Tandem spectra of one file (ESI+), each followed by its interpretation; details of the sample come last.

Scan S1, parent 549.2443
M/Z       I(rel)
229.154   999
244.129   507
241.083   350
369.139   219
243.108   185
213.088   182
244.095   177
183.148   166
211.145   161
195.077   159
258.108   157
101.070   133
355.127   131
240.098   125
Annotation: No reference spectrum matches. No formula scored well. By mass alone: 101.070 C4H9N2O+. tR 3.1 min.

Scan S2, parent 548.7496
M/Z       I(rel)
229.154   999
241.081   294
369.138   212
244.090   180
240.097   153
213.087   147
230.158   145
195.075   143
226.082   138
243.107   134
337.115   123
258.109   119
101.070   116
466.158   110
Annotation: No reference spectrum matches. No formula scored well. By mass alone: 101.070 C4H9N2O+. tR 3.1 min.

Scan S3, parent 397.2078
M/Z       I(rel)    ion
229.155   999       C11H21N2O3+
183.149   698       C10H19N2O+
110.070   309       C5H8N3+
183.076   285       C8H11N2O3+
266.114   260       C12H16N3O4+
169.057   232
129.104   211
230.157   189
141.068   182
184.152   157
127.085   109       C6H11N2O+
156.077   109       C6H10N3O2+
267.113   108       C16H15N2O2+
130.086   90        C6H12NO2+
Annotation: Ion formula probably C18H29N4O6+. Estimated probability 0.60. tR 3.2 min.

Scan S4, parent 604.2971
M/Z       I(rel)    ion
261.124   999       C14H17N2O3+
489.235   883       C24H33N4O7+
326.171   881       C15H24N3O5+
227.103   827       C10H15N2O4+
604.297   704       precursor
233.129   690       C13H17N2O2+
197.129   662       C10H17N2O2+
169.134   557       C9H17N2O+
136.076   412       C8H10NO+
360.190   373
441.235   277
490.238   244
461.240   202
342.182   180       C19H24N3O3+
Annotation: [M+H]+ of C29H41N5O9; probably beta-casochemotide-1, CC(C)C(NC(=O)C1CCCN1C(=O)C(N)Cc1ccc(O)cc1)C(=O)NC(CCC(=O)O)C(=O)N1CCCC1C(=O)O or a near isomer. Likely class: Polypeptides. Estimated probability 0.74. tR 3.2 min.
Ranked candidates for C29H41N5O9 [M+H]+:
beta-casochemotide-1, CC(C)C(NC(=O)C1CCCN1C(=O)C(N)Cc1ccc(O)cc1)C(=O)NC(CCC(=O)O)C(=O)N1CCCC1C(=O)O (74%)
something else (26%)

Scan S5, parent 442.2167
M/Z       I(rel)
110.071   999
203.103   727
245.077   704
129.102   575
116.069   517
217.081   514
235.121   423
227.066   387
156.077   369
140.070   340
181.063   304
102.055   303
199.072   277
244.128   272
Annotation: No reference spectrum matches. Tentative formulas, best first: C20H32N3O8+ (score 0.08, explains 100%). By mass alone: 116.069 C5H10NO2+, 102.055 C4H8NO2+. tR 3.3 min.

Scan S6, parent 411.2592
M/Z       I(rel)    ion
153.103   999       C8H13N2O+
215.140   855       C10H19N2O3+
197.128   576       C10H17N2O2+
169.133   551       C9H17N2O+
298.174   393       C14H24N3O4+
141.139   244       C8H17N2+
181.096   180       C9H13N2O2+
199.109   161
154.105   158
183.146   140
86.097    139       C5H12N+
110.072   108       C5H8N3+
213.127   103       C15H17O+
216.142   102
Annotation: C20H35N4O5+; most likely C20H34N4O5 as [M+H]+. No structure assigned. Estimated probability 0.84. tR 3.3 min.

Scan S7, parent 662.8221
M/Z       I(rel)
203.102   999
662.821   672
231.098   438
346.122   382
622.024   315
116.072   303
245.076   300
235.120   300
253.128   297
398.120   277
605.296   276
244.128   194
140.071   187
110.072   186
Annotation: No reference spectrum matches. No formula scored well. By mass alone: 140.071 C7H10NO2+, 116.072 C5H10NO2+. tR 3.3 min.

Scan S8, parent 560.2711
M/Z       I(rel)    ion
245.113   999       C10H17N2O5+
169.097   332       C8H13N2O2+
141.102   159       C7H13N2O+
246.116   141
392.178   116
560.267   115       precursor
120.080   110       C8H10N+
217.132   75        C13H17N2O+
298.155   68        C17H20N3O2+
316.165   67        C17H22N3O3+
317.166   35
247.116   32
Annotation: [M+H]+ of C27H37N5O8; probably CC(N)C(=O)N1CCCC1C(=O)NC(Cc1ccccc1)C(=O)N1CCCC1C(=O)NC(CCC(=O)O)C(=O)O or a near isomer. Likely class: Polypeptides. Estimated probability 0.77. tR 3.3 min.
Ranked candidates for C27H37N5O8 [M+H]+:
CC(N)C(=O)N1CCCC1C(=O)NC(Cc1ccccc1)C(=O)N1CCCC1C(=O)NC(CCC(=O)O)C(=O)O (77%)
something else (23%)

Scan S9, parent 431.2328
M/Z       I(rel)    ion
247.111   999       C10H19N2O3S+
248.112   140
157.133   136       C8H17N2O+
129.102   117       C6H13N2O+
86.097    101       C5H12N+
110.073   66
249.110   59        C14H17O4+
173.129   51        C8H17N2O2+
229.156   50        C11H21N2O3+
207.122   46
155.116   42
150.057   40
397.162   40
129.065   40        C5H9N2O2+
Annotation: C19H35N4O5S+; most likely C19H34N4O5S as [M+H]+. No structure assigned. Estimated probability 0.89. tR 3.3 min.
Ranked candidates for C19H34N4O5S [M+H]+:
CCC(C)C(NC(=O)C(C)N)C(=O)N1CCCC1C(=O)NC(CCSC)C(=O)O (18%)
CSCCC(NC(=O)C1CCCN1C(=O)C(CC(C)C)NC(=O)C(C)N)C(=O)O (8%)
something else (74%)

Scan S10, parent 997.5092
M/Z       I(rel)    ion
997.506   999       precursor
684.347   544
474.211   349
685.348   213
314.172   152
656.353   87
475.211   82
571.263   63
346.153   56
446.214   55
363.183   51
686.348   50
524.307   49
266.127   32        C16H16N3O+
Annotation: C46H69N12O13+; most likely C46H68N12O13 as [M+H]+. No structure assigned. Estimated probability 0.73. tR 3.3 min.
Ranked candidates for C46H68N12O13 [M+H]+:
CC(C)CC(NC(=O)C1CCCN1C(=O)C(CCC(N)=O)NC(=O)C(Cc1cnc[nH]1)NC(=O)C1CCCN1C(=O)C1CCC(=O)N1)C(=O)N1CCCC1C(=O)N1CCCC1C(=O)NC(C(=O)O)C(C)O (in silico) (8%)
CCC(C)C(NC(=O)C1CCCN1C(=O)C(CCC(N)=O)NC(=O)C(Cc1cnc[nH]1)NC(=O)C1CCCN1C(=O)C1CCC(=O)N1)C(=O)N1CCCC1C(=O)N1CCCC1C(=O)NC(C(=O)O)C(C)O (in silico) (3%)
something else (89%)

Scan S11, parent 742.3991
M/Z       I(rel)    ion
742.396   999       precursor
284.124   562
496.277   491
397.209   484
383.192   467
643.329   263       C28H47N6O11+
595.345   220
468.282   207
497.283   167
369.213   159
197.129   126       C10H17N2O2+
567.350   109
384.195   91
355.200   86
Annotation: Tentatively CCC(C)C(NC(=O)C(CCC(=O)O)NC(=O)CNC(=O)C1CCCN1C(=O)C(N)C(C)C)C(=O)NC(C(=O)NC(CCC(=O)O)C(=O)O)C(C)C or a related isomer (C33H55N7O12, [M+H]+). Estimated probability 0.62. tR 3.3 min.
Ranked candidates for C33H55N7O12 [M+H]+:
CCC(C)C(NC(=O)C(CCC(=O)O)NC(=O)CNC(=O)C1CCCN1C(=O)C(N)C(C)C)C(=O)NC(C(=O)NC(CCC(=O)O)C(=O)O)C(C)C (62%)
CC(C)CC(NC(=O)C(CCC(=O)O)NC(=O)CNC(=O)C1CCCN1C(=O)C(N)C(C)C)C(=O)NC(C(=O)NC(CCC(=O)O)C(=O)O)C(C)C (in silico) (3%)
something else (35%)

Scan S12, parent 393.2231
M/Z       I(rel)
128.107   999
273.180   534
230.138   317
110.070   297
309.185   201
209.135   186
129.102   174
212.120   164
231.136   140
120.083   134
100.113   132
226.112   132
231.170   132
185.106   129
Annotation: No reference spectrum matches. No formula scored well. Mass differences fit C6H10O5 to 231.170. By mass alone: 100.113 C6H14N+. tR 3.3 min.

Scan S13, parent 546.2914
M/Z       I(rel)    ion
233.129   999       C13H17N2O2+
261.124   499       C14H17N2O3+
215.139   329       C10H19N2O3+
286.176   328       C13H24N3O4+
183.148   297       C10H19N2O+
279.132   240       C14H19N2O4+
136.076   196       C8H10NO+
376.187   186
234.133   174
211.144   141       C11H19N2O2+
189.123   101       C8H17N2O3+
268.166   95        C13H22N3O3+
143.118   94        C7H15N2O+
262.127   93
Annotation: C27H40N5O7+; most likely C27H39N5O7 as [M+H]+. No structure assigned. Likely class: Polypeptides. Estimated probability 0.87. tR 3.4 min.

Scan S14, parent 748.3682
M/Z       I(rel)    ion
244.166   999       C11H22N3O3+
748.369   888       precursor
488.288   356
261.091   213
217.134   206       C13H17N2O+
245.170   136
245.129   130
489.289   122
226.155   119       C11H20N3O2+
358.144   115
233.096   101
229.154   92        C11H21N2O3+
730.359   84        C35H52N7O8S+
391.235   79
Annotation: [M+H]+ of C35H53N7O9S; probably CSCCC(NC(=O)C(N)CCC(=O)O)C(=O)N1CCCC1C(=O)NC(Cc1ccccc1)C(=O)N1CCCC1C(=O)NC(CCCCN)C(=O)O or a near isomer. Likely class: Polypeptides. Estimated probability 0.76. tR 3.4 min.
Ranked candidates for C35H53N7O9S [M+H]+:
CSCCC(NC(=O)C(N)CCC(=O)O)C(=O)N1CCCC1C(=O)NC(Cc1ccccc1)C(=O)N1CCCC1C(=O)NC(CCCCN)C(=O)O (76%)
something else (24%)

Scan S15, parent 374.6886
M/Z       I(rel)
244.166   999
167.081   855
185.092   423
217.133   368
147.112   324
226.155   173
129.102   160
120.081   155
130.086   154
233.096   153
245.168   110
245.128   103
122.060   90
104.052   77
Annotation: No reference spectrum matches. No formula scored well. By mass alone: 120.081 C8H10N+. Often a marker: 120.081 (phenylalanine immonium); isomers are possible. tR 3.4 min.

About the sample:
Organism or sample type: Staphylococcus aureus
Mass spectrometer: impact
Study design: Untargeted LC-MS/MS metabolomics of Staphylococcus aureus strains grown in liquid culture in two media, CA-MHB and RPMI with 10% LB. Cultures were sampled at several time points across growth, which supports comparisons of medium and strain.
Strain: TCH1516
Time: 0.5 h
Medium: RPMI + 10% LB
Method: positive polarity, MS2
Project: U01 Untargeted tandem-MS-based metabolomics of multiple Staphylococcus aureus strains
